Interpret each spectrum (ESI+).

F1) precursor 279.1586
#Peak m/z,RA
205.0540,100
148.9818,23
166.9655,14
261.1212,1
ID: Composition C16H23O4+; not identified further. A better scan would help confirm this. Much of the strong signal is not assigned to this ion. Observed at 11.4 min.

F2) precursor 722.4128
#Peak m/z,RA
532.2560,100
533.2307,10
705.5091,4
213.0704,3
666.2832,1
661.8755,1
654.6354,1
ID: [M+Na]+ of C42H57N3O6; best candidate, uncertain: Antioxidant TH-1790, Cc1cc(C(C)(C)C)c(O)c(C)c1Cn1c(=O)n(Cc2c(C)cc(C(C)(C)C)c(O)c2C)c(=O)n(Cc2c(C)cc(C(C)(C)C)c(O)c2C)c1=O. Class: Benzene and substituted derivatives. A better scan would help confirm this. Observed at 10.8 min.
Ranked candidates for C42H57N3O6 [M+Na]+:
Antioxidant TH-1790, Cc1cc(C(C)(C)C)c(O)c(C)c1Cn1c(=O)n(Cc2c(C)cc(C(C)(C)C)c(O)c2C)c(=O)n(Cc2c(C)cc(C(C)(C)C)c(O)c2C)c1=O (53%)
CCc1cc(Cn2c(=O)n(Cc3cc(CC)c(O)c(C(C)(C)C)c3)c(=O)n(Cc3cc(CC)c(O)c(C(C)(C)C)c3)c2=O)cc(C(C)(C)C)c1O (3%)
CC(C)c1cc(Cn2c(=O)n(Cc3cc(C(C)C)c(O)c(C(C)C)c3)c(=O)n(Cc3cc(C(C)C)c(O)c(C(C)C)c3)c2=O)cc(C(C)C)c1O (3%)
not listed (41%)
Peak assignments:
532.2560 = C32H35N3NaO3+
533.2307 = C33H34NaO5+

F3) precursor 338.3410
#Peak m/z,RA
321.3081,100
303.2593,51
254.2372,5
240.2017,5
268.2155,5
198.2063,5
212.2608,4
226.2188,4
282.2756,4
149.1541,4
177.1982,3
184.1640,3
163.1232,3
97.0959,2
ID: Composition C22H44NO+; not identified further. A better scan would help confirm this. Much of the strong signal is not assigned to this ion. Observed at 14.3 min.

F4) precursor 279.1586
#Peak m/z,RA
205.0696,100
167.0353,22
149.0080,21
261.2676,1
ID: Composition C16H23O4+; not identified further. A better scan would help confirm this. Much of the strong signal is not assigned to this ion. Observed at 11.7 min.

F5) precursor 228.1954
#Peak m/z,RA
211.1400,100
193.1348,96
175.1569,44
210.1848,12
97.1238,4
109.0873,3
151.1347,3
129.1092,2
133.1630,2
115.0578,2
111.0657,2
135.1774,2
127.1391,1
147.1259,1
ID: Ion formula probably C13H26NO2+. A better scan would help confirm this. Much of the strong signal is not assigned to this ion. Observed at 10.3 min.

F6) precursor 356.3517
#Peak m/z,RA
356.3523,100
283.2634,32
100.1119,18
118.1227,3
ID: [M+H]+ of C22H45NO2; probably 2-(diethylamino)ethyl hexadecanoate, CCCCCCCCCCCCCCCC(=O)OCCN(CC)CC or a near isomer. Observed at 13.7 min.
Ranked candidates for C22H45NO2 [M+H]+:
2-(diethylamino)ethyl hexadecanoate, CCCCCCCCCCCCCCCC(=O)OCCN(CC)CC (75%)
not listed (25%)
Peak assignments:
100.1119 = C6H14N+
118.1227 = C6H16NO+
283.2634 = C18H35O2+
356.3523 = C22H46NO2+ precursor

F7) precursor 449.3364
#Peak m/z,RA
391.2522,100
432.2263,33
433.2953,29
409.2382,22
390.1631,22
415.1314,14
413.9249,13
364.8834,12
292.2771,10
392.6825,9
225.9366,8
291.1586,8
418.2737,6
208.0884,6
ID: Ion formula probably C26H45N2O4+. A better scan would help confirm this. Much of the strong signal is not assigned to this ion. Observed at 11.7 min.

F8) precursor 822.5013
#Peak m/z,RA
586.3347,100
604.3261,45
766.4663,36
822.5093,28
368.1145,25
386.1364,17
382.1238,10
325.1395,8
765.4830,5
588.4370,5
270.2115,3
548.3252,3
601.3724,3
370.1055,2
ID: Ion C48H69N3NaO7+, likely [M+Na]+ of C48H69N3O7; structure open. A better scan would help confirm this. Observed at 13.8 min.
Ranked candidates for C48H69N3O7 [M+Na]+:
CC(C)(C)c1cc(Cn2c(=O)n(Cc3cc(C(C)(C)C)c(O)c(C(C)(C)C)c3)c(=O)n(Cc3cc(C(C)(C)C)c(O)c(C(C)(C)CO)c3)c2=O)cc(C(C)(C)C)c1O (in silico) (5%)
CC(C)(C)c1cc(Cn2c(=O)n(Cc3cc(C(C)(C)C)c(O)c(C(C)(C)C)c3)c(=O)n(C(O)c3cc(C(C)(C)C)c(O)c(C(C)(C)C)c3)c2=O)cc(C(C)(C)C)c1O (in silico) (3%)
CC(C)(C)c1cc(Cn2c(=O)n(Cc3cc(C(C)(C)C)c(O)c(C(C)(C)C)c3)c(=O)n(Cc3cc(C(C)(C)C)c(O)c(C(C)(C)C)c3O)c2=O)cc(C(C)(C)C)c1O (in silico) (3%)
not listed (89%)
Peak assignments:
586.3347 = C38H45NNaO3+
822.5093 = C48H69N3NaO7+ precursor

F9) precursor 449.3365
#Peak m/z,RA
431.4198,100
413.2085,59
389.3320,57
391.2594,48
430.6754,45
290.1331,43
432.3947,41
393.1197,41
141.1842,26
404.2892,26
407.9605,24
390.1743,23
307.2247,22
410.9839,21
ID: Ion formula probably C26H45N2O4+. A better scan would help confirm this. Much of the strong signal is not assigned to this ion. Observed at 11.1 min.

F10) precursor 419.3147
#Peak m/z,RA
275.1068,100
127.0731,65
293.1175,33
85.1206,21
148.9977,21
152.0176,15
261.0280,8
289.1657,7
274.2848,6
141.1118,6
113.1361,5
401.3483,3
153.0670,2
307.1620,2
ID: Ion formula probably C26H43O4+. A better scan would help confirm this. Much of the strong signal is not assigned to this ion. Observed at 13.8 min.

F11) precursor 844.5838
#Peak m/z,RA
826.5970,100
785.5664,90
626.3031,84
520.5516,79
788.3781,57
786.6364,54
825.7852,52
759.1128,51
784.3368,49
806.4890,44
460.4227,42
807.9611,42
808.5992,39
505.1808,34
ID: Ion formula probably C49H83NO8P+. A better scan would help confirm this. Observed at 14.4 min.

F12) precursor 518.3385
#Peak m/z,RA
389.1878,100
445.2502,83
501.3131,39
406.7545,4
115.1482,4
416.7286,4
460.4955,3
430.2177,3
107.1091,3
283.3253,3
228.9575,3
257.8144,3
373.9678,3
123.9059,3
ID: Ion formula probably C30H49NO4P+. This ion alone may not settle the call. Observed at 11.4 min.
Peak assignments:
389.1878 = C22H30O4P+
445.2502 = C26H38O4P+
501.3131 = C30H46O4P+

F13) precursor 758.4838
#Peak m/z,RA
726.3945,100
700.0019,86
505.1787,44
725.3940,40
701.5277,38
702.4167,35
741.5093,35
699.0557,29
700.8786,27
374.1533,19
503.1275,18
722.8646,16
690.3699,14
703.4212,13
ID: Ion formula probably C44H64N5O6+. This ion alone may not settle the call. Observed at 10.8 min.

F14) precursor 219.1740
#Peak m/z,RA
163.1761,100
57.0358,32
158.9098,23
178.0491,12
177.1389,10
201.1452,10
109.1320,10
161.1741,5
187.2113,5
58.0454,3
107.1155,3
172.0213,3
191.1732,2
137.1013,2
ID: Ion formula probably C15H23O+. A better scan would help confirm this. Much of the strong signal is not assigned to this ion. Observed at 12.7 min.

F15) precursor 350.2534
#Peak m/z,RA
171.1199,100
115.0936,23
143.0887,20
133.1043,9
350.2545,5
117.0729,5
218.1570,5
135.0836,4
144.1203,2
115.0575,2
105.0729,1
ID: Ranked ion formulas (unconfirmed): C21H36NOS+ (81% of fragment height). Observed at 11.1 min.

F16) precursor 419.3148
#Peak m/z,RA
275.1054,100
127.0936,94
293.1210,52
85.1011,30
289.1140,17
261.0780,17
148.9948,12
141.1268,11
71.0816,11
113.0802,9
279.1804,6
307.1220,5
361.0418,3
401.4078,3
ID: Composition C26H43O4+; not identified further. A better scan would help confirm this. Much of the strong signal is not assigned to this ion. Observed at 13.2 min.

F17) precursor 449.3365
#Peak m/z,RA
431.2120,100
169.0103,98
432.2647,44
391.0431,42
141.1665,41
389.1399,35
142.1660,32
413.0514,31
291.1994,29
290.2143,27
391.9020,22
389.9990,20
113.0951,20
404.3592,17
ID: Ion formula probably C26H45N2O4+. A better scan would help confirm this. Much of the strong signal is not assigned to this ion. Observed at 12.6 min.

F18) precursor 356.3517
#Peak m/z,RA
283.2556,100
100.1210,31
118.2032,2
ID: Ion formula probably C22H46NO2+. A better scan would help confirm this. Much of the strong signal is not assigned to this ion. Observed at 13.7 min.

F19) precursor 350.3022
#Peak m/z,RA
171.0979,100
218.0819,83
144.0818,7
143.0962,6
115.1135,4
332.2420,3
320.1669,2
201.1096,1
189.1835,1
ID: Composition C20H41NNaO2+; not identified further. This ion alone may not settle the call. Much of the strong signal is not assigned to this ion. Observed at 10.9 min.

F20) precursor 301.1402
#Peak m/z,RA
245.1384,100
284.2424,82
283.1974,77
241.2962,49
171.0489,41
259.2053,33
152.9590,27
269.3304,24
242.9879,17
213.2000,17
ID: Composition C16H22NaO4+; not identified further. This ion alone may not settle the call. Observed at 13.9 min.

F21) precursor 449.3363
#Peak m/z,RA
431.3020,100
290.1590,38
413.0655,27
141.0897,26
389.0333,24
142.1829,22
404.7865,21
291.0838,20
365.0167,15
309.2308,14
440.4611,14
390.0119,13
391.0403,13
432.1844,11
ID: Ion formula probably C26H45N2O4+. A better scan would help confirm this. Much of the strong signal is not assigned to this ion. Observed at 13.0 min.

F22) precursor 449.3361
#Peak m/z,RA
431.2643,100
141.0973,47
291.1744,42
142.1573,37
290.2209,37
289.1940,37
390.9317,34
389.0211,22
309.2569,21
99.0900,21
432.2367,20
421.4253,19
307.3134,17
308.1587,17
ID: Ion formula probably C26H45N2O4+. A better scan would help confirm this. Much of the strong signal is not assigned to this ion. Observed at 14.1 min.

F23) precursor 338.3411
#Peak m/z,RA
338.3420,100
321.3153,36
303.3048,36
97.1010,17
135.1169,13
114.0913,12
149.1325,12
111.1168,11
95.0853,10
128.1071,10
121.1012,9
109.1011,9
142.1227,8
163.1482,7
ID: Tentatively the lipid FA 22:1 amide (C22H43NO, [M+H]+). Observed at 14.0 min.
Peak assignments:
95.0853 = C7H11+
97.1010 = C7H13+
109.1011 = C8H13+
111.1168 = C8H15+
114.0913 = C6H12NO+
121.1012 = C9H13+
128.1071 = C7H14NO+
135.1169 = C10H15+
142.1227 = C8H16NO+
149.1325 = C11H17+
163.1482 = C12H19+
303.3048 = C22H39+
321.3153 = C22H41O+
338.3420 = C22H44NO+ precursor

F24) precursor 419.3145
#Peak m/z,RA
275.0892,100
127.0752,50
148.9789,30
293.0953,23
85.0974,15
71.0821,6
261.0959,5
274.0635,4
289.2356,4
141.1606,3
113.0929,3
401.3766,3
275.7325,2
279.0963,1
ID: Ion formula probably C26H43O4+. A better scan would help confirm this. Much of the strong signal is not assigned to this ion. Observed at 14.1 min.

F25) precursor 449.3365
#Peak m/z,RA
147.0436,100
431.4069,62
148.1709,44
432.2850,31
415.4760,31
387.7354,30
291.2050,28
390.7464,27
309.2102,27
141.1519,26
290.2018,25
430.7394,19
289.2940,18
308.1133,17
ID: Ion formula probably C26H45N2O4+. A better scan would help confirm this. Much of the strong signal is not assigned to this ion. Observed at 13.6 min.

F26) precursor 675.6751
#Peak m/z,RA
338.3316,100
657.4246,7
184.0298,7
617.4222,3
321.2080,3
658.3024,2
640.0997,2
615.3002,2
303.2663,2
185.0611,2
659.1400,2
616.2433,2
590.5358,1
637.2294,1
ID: Composition C44H87N2O2+; not identified further. A better scan would help confirm this. Observed at 14.0 min.

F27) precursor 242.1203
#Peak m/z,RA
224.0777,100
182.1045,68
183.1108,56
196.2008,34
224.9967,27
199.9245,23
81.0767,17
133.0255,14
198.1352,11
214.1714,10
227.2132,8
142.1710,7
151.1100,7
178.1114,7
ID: No confident match or formula. Observed at 13.4 min.

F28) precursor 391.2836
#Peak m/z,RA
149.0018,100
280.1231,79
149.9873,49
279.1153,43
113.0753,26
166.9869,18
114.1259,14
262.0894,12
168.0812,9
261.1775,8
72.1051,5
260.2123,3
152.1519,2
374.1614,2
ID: Ion formula probably C24H39O4+. A better scan would help confirm this. Much of the strong signal is not assigned to this ion. Observed at 11.4 min.

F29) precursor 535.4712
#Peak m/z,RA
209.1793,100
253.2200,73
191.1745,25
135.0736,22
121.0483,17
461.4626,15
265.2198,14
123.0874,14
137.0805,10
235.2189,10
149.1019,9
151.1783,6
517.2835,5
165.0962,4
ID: Composition C34H63O4+; not identified further. A better scan would help confirm this. Observed at 13.9 min.

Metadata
Species: Homo sapiens
MS platform: LTQ Velos ETD
Preparation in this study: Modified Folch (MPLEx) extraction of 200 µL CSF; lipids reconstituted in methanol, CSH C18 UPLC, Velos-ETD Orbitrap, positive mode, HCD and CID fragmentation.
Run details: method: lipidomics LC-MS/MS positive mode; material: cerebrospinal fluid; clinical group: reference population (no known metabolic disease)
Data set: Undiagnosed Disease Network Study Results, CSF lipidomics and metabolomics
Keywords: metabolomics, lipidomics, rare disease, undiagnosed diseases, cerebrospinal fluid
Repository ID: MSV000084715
